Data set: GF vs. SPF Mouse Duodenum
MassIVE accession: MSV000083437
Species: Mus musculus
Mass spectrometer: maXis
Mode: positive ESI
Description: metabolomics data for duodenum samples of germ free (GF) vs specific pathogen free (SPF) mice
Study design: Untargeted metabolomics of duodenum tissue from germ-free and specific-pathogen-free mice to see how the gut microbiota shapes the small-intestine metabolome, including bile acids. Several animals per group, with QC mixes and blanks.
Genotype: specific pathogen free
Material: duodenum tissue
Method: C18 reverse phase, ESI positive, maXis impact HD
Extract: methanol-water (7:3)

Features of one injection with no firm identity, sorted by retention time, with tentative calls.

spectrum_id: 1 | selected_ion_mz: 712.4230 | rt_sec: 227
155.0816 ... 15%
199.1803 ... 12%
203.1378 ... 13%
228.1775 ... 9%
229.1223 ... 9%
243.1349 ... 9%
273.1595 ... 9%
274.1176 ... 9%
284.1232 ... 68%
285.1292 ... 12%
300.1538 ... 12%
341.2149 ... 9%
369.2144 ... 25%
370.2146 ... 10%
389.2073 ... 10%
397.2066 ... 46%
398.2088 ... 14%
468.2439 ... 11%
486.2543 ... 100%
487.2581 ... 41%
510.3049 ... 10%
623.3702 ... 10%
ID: Likely formula C33H57N7O10 ([M+H]+, ion C33H58N7O10+).
Annotated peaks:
  155.0816 = C7H11N2O2+
  199.1803 = C11H23N2O+
  229.1223 = C15H17O2+
  273.1595 = C16H21N2O2+
  274.1176 = C14H16N3O3+
  284.1232 = C12H18N3O5+
  341.2149 = C11H29N6O6+
  468.2439 = C21H34N5O7+
  486.2543 = C21H36N5O8+

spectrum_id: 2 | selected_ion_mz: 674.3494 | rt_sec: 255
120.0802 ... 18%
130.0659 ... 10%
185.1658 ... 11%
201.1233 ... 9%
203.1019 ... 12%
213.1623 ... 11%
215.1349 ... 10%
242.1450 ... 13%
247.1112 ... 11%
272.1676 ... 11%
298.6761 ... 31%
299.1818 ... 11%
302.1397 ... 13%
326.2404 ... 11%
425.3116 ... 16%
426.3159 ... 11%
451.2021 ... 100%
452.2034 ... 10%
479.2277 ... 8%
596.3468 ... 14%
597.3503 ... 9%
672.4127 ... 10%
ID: Small ions: 130.0659 C9H8N+, 120.0802 C8H10N+. No formula scored well. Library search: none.

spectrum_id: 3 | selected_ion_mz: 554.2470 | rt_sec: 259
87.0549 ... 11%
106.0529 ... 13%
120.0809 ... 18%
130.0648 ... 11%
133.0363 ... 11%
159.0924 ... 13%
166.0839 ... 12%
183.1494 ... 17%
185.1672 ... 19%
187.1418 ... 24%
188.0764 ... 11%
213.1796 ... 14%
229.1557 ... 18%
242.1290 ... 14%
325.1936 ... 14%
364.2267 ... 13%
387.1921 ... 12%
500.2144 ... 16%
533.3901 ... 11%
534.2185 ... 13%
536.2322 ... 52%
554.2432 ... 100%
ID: Mass differences fit 3 H2O to 500.2144. Small ions: 130.0648 C9H8N+, 120.0809 C8H10N+, 87.0549 C3H7N2O+. No formula scored well. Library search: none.

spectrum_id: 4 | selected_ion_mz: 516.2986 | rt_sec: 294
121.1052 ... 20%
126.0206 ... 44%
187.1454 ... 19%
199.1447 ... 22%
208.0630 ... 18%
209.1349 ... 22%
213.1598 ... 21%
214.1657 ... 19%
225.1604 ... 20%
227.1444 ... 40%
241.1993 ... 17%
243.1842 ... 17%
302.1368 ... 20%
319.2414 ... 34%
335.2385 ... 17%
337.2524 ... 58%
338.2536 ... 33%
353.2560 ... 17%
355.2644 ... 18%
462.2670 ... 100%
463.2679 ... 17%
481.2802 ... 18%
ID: Tentatively Taurocholic acid, CC(CCC(=O)NCCS(=O)(=O)O)C1CCC2C3C(O)CC4CC(O)CCC4(C)C3CC(O)C12C or a related isomer (C26H45NO7S, [M+H]+).
Annotated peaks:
  208.0630 = C7H14NO4S+
  209.1349 = C13H21S+
  241.1993 = C15H29S+
  302.1368 = C14H22O7+•
  319.2414 = C24H31+
  335.2385 = C24H31O+
  337.2524 = C24H33O+
  338.2536 = C16H36NO6+
  353.2560 = C20H35NO4+•
  355.2644 = C24H35O2+
  462.2670 = C26H40NO4S+ loss of 3 H2O

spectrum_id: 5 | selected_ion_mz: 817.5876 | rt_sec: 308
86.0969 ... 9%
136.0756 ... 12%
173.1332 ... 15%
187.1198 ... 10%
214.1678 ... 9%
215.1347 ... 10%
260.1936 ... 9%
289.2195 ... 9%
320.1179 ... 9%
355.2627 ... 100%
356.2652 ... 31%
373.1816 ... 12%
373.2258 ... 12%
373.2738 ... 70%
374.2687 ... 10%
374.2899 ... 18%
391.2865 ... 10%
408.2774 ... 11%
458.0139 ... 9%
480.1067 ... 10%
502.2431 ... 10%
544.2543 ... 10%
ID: Small ions: 173.1332 C13H17+, 136.0756 C8H10NO+, 86.0969 C5H12N+. No formula scored well. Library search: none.

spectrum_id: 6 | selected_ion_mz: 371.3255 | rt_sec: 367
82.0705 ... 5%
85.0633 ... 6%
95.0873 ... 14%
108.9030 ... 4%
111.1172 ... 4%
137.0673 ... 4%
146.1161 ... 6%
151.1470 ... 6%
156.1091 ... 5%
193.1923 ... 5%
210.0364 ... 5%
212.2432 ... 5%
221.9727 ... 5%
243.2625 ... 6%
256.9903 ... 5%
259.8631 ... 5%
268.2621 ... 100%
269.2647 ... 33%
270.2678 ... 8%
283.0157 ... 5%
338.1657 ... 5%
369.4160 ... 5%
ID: Best ion formula, uncertain: C21H43N2O3+.

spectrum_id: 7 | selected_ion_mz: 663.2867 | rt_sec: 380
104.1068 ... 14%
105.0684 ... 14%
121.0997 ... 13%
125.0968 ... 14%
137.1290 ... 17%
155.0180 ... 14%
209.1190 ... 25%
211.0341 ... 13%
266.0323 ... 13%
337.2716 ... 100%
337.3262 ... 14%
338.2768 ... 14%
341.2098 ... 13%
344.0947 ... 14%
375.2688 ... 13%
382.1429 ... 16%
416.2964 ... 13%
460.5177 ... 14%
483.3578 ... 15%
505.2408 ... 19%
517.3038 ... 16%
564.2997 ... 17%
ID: Small ions: 125.0968 C8H13O+, 104.1068 C5H14NO+. No formula scored well. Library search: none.

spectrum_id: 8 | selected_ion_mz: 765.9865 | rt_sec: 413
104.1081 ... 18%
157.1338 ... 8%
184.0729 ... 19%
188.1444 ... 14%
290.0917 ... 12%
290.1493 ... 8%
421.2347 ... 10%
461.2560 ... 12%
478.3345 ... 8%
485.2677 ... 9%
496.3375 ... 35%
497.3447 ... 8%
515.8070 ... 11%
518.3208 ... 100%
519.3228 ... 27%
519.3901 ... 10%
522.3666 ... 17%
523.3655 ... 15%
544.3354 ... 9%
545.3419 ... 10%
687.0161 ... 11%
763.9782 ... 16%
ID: Small ions: 157.1338 C8H17N2O+. No formula scored well. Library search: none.
